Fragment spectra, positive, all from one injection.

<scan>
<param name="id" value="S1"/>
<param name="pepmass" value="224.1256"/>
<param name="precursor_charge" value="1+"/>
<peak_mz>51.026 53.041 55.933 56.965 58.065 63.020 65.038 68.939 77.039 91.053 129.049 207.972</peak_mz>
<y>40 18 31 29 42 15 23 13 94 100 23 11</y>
<label>"" "" "" "" "C3H8N+" "" "C5H5+" "" "C6H5+" "C7H7+" "" ""</label>
</scan>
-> Composition C12H18NO3+; not identified further. This scan alone may not settle the call. tR 0.1 min.

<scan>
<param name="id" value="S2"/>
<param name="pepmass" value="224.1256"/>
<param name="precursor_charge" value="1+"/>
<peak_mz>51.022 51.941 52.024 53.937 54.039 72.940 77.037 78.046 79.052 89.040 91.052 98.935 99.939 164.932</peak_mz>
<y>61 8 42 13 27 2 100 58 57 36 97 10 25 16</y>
<label>"C4H3+" "" "" "" "" "" "C6H5+" "" "" "C7H5+" "C7H7+" "" "" ""</label>
</scan>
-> Composition C12H18NO3+; not identified further. This scan alone may not settle the call. tR 0.2 min.

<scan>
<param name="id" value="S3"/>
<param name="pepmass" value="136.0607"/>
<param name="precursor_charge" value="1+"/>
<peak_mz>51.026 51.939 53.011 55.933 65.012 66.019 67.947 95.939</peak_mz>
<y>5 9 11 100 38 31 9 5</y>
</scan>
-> Composition C5H6N5+; not identified further. This scan alone may not settle the call. Much of the strong signal is not assigned to this ion. tR 0.5 min.

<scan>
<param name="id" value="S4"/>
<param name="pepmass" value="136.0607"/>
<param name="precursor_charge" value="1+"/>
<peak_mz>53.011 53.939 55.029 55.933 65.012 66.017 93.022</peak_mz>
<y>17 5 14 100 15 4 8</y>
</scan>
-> Composition C5H6N5+; not identified further. This scan alone may not settle the call. Much of the strong signal is not assigned to this ion. tR 0.5 min.

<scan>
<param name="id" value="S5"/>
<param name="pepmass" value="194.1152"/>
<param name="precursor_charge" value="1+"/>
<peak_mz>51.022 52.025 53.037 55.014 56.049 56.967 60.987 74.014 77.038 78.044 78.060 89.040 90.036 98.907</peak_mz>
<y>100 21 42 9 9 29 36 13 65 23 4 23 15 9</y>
<label>"C4H3+" "" "C4H5+" "" "C3H6N+" "" "" "" "C6H5+" "" "" "C7H5+" "" ""</label>
</scan>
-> Tentative composition C11H16NO2+. tR 0.1 min.

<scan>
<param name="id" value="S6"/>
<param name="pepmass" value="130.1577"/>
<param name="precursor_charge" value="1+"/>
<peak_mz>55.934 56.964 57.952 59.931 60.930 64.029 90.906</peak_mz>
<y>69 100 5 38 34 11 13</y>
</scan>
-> Tentative composition C8H20N+. This scan alone may not settle the call. Much of the strong signal is not assigned to this ion. tR 0.4 min.

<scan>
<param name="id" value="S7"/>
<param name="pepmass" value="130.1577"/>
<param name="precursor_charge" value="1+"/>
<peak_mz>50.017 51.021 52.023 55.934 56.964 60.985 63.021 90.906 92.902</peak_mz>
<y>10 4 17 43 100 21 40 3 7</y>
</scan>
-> Tentative composition C8H20N+. This scan alone may not settle the call. Much of the strong signal is not assigned to this ion. tR 0.4 min.

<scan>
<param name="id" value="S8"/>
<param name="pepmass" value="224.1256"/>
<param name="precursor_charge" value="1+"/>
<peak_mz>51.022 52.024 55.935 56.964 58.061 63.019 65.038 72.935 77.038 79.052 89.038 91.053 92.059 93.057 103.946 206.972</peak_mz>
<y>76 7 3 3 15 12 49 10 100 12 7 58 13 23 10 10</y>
<label>"C4H3+" "" "" "" "" "" "C5H5+" "" "C6H5+" "C6H7+" "C7H5+" "C7H7+" "" "" "" ""</label>
</scan>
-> Tentative composition C12H18NO3+. This scan alone may not settle the call. tR 0.5 min.

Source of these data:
Organism: Antarctic bacteria
Mass spectrometer: Agilent QTOF
Sample metadata: treatment: lipopolysaccharide (LPS); medium: ES
Project: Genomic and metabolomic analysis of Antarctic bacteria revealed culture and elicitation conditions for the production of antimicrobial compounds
Keywords: Metabolome, Antarctic, Bacteria
